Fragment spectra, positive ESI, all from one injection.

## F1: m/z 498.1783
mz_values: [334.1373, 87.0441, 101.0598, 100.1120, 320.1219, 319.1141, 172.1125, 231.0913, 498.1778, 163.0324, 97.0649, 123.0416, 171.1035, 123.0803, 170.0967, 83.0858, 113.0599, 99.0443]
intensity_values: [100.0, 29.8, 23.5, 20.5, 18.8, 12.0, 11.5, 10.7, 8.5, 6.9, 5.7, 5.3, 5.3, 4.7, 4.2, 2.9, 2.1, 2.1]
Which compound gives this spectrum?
By mass alone: 172.1125 C12H14N+, 101.0598 C5H9O2+, 100.1120 C6H14N+, 97.0649 C6H9O+, 87.0441 C4H7O2+. No confident formula. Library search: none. It comes off at 578 s.

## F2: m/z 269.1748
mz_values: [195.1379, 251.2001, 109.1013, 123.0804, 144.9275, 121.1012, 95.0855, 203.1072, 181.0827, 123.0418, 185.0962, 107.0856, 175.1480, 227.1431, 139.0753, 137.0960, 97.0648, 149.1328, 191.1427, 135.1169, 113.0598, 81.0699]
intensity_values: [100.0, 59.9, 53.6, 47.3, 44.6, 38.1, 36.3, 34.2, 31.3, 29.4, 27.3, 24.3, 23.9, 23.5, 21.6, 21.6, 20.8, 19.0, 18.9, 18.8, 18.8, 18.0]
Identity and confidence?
Composition C15H25O4+; not identified further. This scan alone may not settle the call. It comes off at 579 s.
Peak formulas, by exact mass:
  203.1072: C13H15O2+ (loss of C2H10O2)
  195.1379: C12H19O2+ (loss of C3H6O2)
  191.1427: C13H19O+ (loss of C2H6O3)
  185.0962: C13H13O+ (loss of C2H12O3)
  175.1480: C13H19+ (loss of C2H6O4)
  149.1328: C11H17+
  139.0753: C8H11O2+
  137.0960: C9H13O+
  135.1169: C10H15+
  123.0804: C8H11O+
  121.1012: C9H13+
  113.0598: C6H9O2+
  109.1013: C8H13+
  107.0856: C8H11+
  97.0648: C6H9O+
  95.0855: C7H11+
  81.0699: C6H9+

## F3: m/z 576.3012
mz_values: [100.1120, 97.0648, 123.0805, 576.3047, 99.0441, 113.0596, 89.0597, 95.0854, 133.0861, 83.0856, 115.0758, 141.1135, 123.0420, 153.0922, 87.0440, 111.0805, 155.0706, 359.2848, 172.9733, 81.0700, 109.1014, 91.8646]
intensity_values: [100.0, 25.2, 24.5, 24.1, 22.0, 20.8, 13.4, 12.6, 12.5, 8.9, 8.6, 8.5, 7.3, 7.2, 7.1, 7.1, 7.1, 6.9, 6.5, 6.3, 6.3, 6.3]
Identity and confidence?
By mass alone: 155.0706 C8H11O3+, 141.1135 C6H13N4+, 133.0861 C6H13O3+, 123.0805 C8H11O+, 113.0596 C6H9O2+, 111.0805 C7H11O+, 109.1014 C8H13+, 100.1120 C6H14N+, 99.0441 C5H7O2+, 97.0648 C6H9O+, 95.0854 C7H11+, 89.0597 C4H9O2+, 87.0440 C4H7O2+, 83.0856 C6H11+, 81.0700 C6H9+. No confident formula. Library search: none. It comes off at 581 s.

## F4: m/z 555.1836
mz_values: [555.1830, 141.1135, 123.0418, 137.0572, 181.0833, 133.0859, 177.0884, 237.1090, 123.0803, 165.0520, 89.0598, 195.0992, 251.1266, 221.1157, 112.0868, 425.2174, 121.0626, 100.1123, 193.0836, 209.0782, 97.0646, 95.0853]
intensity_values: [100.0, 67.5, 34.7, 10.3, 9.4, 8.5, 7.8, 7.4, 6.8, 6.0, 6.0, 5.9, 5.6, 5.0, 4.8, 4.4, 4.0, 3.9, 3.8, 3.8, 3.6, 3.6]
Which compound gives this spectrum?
By mass alone: 141.1135 C6H13N4+, 133.0859 C6H13O3+, 123.0803 C8H11O+, 112.0868 C5H10N3+, 100.1123 C6H14N+, 97.0646 C6H9O+, 95.0853 C7H11+, 89.0598 C4H9O2+. No confident formula. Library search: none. It comes off at 581 s.

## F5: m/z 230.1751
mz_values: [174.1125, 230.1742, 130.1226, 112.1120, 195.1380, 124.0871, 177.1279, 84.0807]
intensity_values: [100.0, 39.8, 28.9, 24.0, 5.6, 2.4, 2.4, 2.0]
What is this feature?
Likely Icaridin, CCC(C)OC(=O)N1CCCCC1CCO (C12H23NO3, [M+H]+). Class: Piperidines. It comes off at 583 s.
Ranked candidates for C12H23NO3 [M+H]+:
  Icaridin, CCC(C)OC(=O)N1CCCCC1CCO, p=0.81
  not listed, p=0.19
Peak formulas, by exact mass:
  230.1742: precursor
  195.1380: C12H19O2+ (loss of H2O + NH3)
  174.1125: C8H16NO3+ (piece *OC(=O)N1CCCCC1CCO)
  130.1226: C7H16NO+ (piece *N1CCCCC1CCO)
  112.1120: C7H14N+

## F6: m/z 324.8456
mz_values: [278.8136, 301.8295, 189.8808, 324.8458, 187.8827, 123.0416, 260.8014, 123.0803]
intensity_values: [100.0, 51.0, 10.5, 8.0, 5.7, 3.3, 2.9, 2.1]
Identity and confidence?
Likely inorganic or metal-containing ion. It comes off at 586 s.

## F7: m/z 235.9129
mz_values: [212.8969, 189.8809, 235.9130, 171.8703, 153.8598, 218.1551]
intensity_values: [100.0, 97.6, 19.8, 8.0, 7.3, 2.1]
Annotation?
Likely inorganic or metal-containing ion. It comes off at 591 s.

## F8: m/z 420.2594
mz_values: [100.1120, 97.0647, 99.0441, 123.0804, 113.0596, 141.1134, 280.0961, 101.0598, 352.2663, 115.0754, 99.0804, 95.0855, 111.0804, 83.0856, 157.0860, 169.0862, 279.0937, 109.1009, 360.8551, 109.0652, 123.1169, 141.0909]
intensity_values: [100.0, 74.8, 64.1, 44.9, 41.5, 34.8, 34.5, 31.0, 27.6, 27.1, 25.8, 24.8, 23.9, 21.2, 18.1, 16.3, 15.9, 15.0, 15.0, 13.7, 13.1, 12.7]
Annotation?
Best ion formula, uncertain: C20H38NO8+. It comes off at 592 s.
Peak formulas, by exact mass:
  169.0862: C9H13O3+
  157.0860: C8H13O3+
  141.0909: C8H13O2+
  123.1169: C9H15+
  123.0804: C8H11O+
  115.0754: C6H11O2+
  113.0596: C6H9O2+
  111.0804: C7H11O+
  109.1009: C8H13+
  109.0652: C7H9O+
  101.0598: C5H9O2+
  99.0804: C6H11O+
  99.0441: C5H7O2+
  97.0647: C6H9O+
  95.0855: C7H11+
  83.0856: C6H11+

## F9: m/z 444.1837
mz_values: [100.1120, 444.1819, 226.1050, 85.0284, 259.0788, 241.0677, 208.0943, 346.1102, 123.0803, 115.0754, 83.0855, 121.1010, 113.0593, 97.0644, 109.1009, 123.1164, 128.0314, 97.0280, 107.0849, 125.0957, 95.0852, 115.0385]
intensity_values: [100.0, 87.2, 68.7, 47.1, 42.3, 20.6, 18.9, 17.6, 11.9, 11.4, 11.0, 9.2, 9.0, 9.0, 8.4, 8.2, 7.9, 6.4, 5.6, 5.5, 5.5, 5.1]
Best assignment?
By mass alone: 125.0957 C8H13O+, 123.1164 C9H15+, 123.0803 C8H11O+, 121.1010 C9H13+, 115.0754 C6H11O2+, 115.0385 C5H7O3+, 113.0593 C6H9O2+, 109.1009 C8H13+, 100.1120 C6H14N+, 97.0644 C6H9O+, 97.0280 C5H5O2+, 95.0852 C7H11+, 85.0284 C4H5O2+, 83.0855 C6H11+. Candidate ion formulas, none certain: C18H31NNaO10+ (97% of fragment height). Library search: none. It comes off at 600 s.

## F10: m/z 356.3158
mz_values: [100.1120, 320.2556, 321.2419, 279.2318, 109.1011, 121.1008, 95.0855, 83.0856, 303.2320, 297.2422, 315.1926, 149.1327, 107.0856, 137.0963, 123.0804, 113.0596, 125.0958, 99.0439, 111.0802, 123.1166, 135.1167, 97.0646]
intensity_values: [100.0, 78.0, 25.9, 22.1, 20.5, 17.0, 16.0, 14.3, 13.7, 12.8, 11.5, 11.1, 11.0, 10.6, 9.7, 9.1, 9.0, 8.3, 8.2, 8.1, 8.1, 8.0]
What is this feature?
Ion C21H42NO3+, likely [M+H]+ of C21H41NO3; structure open. It comes off at 606 s.
Peak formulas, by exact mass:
  297.2422: C18H33O3+ (loss of C3H9N)
  279.2318: C18H31O2+ (loss of C3H11NO)
  149.1327: C11H17+
  137.0963: C9H13O+
  135.1167: C10H15+
  125.0958: C8H13O+
  123.1166: C9H15+
  123.0804: C8H11O+
  121.1008: C9H13+
  113.0596: C6H9O2+
  111.0802: C7H11O+
  109.1011: C8H13+
  107.0856: C8H11+
  100.1120: C6H14N+
  99.0439: C5H7O2+
  97.0646: C6H9O+
  95.0855: C7H11+
  83.0856: C6H11+

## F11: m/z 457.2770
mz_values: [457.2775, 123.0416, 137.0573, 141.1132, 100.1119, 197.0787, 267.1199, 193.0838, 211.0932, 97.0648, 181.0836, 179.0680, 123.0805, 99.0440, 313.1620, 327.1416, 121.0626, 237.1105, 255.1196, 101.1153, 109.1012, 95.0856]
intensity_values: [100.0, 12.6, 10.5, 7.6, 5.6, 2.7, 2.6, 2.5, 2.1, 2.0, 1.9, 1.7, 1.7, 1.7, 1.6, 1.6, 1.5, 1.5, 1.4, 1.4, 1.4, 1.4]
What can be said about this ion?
Tentatively Bis[2-(2-butoxyethoxy)ethyl] hexandioate, CCCCOCCOCCOC(=O)CCCCC(=O)OCCOCCOCCCC (C22H42O8, [M+Na]+). This ion alone may not settle the call. It comes off at 610 s.
Peak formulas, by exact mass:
  457.2775: precursor
  327.1416: C14H24NaO7+
  313.1620: C14H26NaO6+
  267.1199: C12H20NaO5+
  255.1196: C11H20NaO5+
  237.1105: C11H18NaO4+
  211.0932: C9H16NaO4+
  197.0787: C8H14NaO4+
  193.0838: C9H14NaO3+
  181.0836: C8H14NaO3+
  179.0680: C8H12NaO3+
  137.0573: C6H10NaO2+
  123.0805: C8H11O+
  123.0416: C5H8NaO2+
  121.0626: C6H10NaO+
  109.1012: C8H13+
  99.0440: C5H7O2+
  97.0648: C6H9O+
  95.0856: C7H11+

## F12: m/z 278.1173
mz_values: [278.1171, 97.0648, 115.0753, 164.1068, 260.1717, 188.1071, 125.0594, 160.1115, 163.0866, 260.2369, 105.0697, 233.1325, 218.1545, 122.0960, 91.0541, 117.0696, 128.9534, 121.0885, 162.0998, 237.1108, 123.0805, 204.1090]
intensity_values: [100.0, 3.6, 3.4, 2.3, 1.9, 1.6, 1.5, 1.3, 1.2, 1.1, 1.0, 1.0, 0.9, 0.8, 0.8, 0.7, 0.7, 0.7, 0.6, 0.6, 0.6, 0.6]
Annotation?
Best ion formula, uncertain: C18H16NO2+. This ion alone may not settle the call. It comes off at 613 s.

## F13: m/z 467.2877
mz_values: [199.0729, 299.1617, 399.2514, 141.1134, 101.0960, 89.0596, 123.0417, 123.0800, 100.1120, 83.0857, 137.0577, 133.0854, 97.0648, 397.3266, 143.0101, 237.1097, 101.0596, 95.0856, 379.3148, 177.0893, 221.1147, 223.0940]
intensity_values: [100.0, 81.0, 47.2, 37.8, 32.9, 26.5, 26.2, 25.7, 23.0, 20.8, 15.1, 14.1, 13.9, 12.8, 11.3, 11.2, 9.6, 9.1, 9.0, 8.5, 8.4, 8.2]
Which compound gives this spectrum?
By mass alone: 141.1134 C6H13N4+, 133.0854 C6H13O3+, 123.0800 C8H11O+, 101.0960 C6H13O+, 101.0596 C5H9O2+, 100.1120 C6H14N+, 97.0648 C6H9O+, 95.0856 C7H11+, 89.0596 C4H9O2+, 83.0857 C6H11+. No confident formula. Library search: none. It comes off at 617 s.

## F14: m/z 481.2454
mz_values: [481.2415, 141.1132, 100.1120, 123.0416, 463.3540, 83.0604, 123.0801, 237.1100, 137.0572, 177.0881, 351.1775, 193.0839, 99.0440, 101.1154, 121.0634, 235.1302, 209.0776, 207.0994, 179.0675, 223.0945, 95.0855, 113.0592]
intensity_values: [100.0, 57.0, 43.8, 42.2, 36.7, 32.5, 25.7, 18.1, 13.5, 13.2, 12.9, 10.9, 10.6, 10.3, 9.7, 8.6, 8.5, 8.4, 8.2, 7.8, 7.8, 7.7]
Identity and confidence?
By mass alone: 141.1132 C6H13N4+, 123.0801 C8H11O+, 113.0592 C6H9O2+, 100.1120 C6H14N+, 99.0440 C5H7O2+, 95.0855 C7H11+, 83.0604 C4H7N2+. No confident formula. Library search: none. It comes off at 619 s.

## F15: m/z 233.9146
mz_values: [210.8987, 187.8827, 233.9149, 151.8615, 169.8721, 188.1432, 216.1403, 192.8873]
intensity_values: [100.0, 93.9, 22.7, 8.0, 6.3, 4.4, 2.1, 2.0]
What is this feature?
Likely inorganic or metal-containing ion. It comes off at 620 s.

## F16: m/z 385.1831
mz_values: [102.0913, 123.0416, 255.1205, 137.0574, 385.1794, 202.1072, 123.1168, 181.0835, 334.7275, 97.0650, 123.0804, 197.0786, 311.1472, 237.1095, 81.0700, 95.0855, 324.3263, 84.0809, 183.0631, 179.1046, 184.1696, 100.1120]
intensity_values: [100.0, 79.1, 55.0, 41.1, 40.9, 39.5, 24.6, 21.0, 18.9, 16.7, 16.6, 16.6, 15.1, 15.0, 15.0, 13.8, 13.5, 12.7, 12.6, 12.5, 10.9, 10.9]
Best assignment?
By mass alone: 123.1168 C9H15+, 123.0804 C8H11O+, 102.0913 C5H12NO+, 100.1120 C6H14N+, 97.0650 C6H9O+, 95.0855 C7H11+, 84.0809 C5H10N+, 81.0700 C6H9+. No confident formula. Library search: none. It comes off at 622 s.

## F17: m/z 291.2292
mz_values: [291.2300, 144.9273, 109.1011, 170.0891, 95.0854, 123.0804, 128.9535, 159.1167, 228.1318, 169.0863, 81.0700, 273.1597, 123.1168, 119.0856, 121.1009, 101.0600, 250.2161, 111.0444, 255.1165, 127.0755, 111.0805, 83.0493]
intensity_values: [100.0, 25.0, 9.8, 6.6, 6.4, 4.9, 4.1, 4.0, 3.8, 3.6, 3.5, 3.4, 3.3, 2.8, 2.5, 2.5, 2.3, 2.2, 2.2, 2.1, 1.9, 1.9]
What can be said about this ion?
By mass alone: 127.0755 C7H11O2+, 123.1168 C9H15+, 111.0805 C7H11O+, 109.1011 C8H13+, 101.0600 C5H9O2+, 95.0854 C7H11+, 83.0493 C5H7O+, 81.0700 C6H9+. No confident formula. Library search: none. It comes off at 623 s.

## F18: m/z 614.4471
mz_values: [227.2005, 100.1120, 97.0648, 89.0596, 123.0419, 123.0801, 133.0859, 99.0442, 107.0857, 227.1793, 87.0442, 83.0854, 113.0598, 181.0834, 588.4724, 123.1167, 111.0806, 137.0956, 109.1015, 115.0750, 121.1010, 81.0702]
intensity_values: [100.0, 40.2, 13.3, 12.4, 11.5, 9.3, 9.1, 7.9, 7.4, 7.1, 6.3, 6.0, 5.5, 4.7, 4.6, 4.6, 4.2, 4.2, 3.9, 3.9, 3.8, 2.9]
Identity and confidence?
Best ion formula, uncertain: C30H64NO11+. The call may need more than this one scan. It comes off at 623 s.
Peak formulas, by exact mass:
  227.2005: C14H27O2+
  227.1793: C17H23+
  137.0956: C9H13O+
  133.0859: C6H13O3+
  123.1167: C9H15+
  123.0801: C8H11O+
  113.0598: C6H9O2+
  111.0806: C7H11O+
  107.0857: C8H11+
  99.0442: C5H7O2+
  97.0648: C6H9O+
  89.0596: C4H9O2+
  87.0442: C4H7O2+
  83.0854: C6H11+

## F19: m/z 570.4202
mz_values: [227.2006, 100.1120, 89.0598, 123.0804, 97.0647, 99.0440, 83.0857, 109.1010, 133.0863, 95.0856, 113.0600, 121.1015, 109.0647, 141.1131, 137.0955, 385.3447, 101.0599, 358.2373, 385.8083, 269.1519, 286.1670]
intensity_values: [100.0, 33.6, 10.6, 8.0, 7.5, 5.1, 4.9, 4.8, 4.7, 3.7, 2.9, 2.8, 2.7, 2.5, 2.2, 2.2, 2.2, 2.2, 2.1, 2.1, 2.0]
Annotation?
Best ion formula, uncertain: C28H60NO10+. It comes off at 624 s.
Peak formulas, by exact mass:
  227.2006: C14H27O2+
  133.0863: C6H13O3+
  123.0804: C8H11O+
  109.1010: C8H13+
  99.0440: C5H7O2+
  97.0647: C6H9O+
  89.0598: C4H9O2+
  83.0857: C6H11+

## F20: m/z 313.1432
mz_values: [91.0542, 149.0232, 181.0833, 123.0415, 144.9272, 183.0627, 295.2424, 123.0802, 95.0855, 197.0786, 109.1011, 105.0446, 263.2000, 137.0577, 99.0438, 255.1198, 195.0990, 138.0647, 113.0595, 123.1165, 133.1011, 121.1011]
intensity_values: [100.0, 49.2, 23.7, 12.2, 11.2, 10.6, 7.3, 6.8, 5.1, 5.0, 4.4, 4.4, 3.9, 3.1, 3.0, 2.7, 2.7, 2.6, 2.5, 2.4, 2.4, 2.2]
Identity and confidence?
[M+H]+ of C19H20O4; a weak lead is Benzyl butyl phthalate, CCCCOC(=O)c1ccccc1C(=O)OCc1ccccc1 or something close to it. It comes off at 625 s.
Ranked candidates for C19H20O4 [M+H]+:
  Benzyl butyl phthalate, CCCCOC(=O)c1ccccc1C(=O)OCc1ccccc1, p=0.57
  not listed, p=0.43
Peak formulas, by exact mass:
  149.0232: C8H5O3+
  123.0802: C8H11O+
  109.1011: C8H13+
  95.0855: C7H11+
  91.0542: C7H7+

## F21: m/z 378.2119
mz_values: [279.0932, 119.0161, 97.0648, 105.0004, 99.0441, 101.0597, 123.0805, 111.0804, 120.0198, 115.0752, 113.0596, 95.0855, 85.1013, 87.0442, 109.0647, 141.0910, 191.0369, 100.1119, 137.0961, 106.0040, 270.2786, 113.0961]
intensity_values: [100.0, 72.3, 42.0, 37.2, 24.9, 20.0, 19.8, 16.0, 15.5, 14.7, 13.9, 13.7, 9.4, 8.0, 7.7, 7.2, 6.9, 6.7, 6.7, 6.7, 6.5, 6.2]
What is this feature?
Ion C17H32NO8+, likely [M+NH4]+ of C17H28O8; structure open. It comes off at 636 s.

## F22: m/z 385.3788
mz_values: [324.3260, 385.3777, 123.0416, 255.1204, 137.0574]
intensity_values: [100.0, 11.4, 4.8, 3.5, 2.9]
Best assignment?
Best ion formula, uncertain: C23H49N2O2+. It comes off at 639 s.
Ranked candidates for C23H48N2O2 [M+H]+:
  N,N-dimethyl-3-(octadecanoylamino)propan-1-amine oxide, CCCCCCCCCCCCCCCCCC(=O)NCCC[N+](C)(C)[O-], p=0.26
  not listed, p=0.74
Peak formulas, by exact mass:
  385.3777: precursor
  324.3260: C21H42NO+ (loss of C2H7NO)

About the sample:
Source given for the study: environmental samples
Acquired on: Q Exactive
Extract: solid phase extraction (PPL), methanol
Material: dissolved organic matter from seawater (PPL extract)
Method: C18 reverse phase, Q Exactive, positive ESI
Project: Lab ETNP 2017 and 2018
Accession: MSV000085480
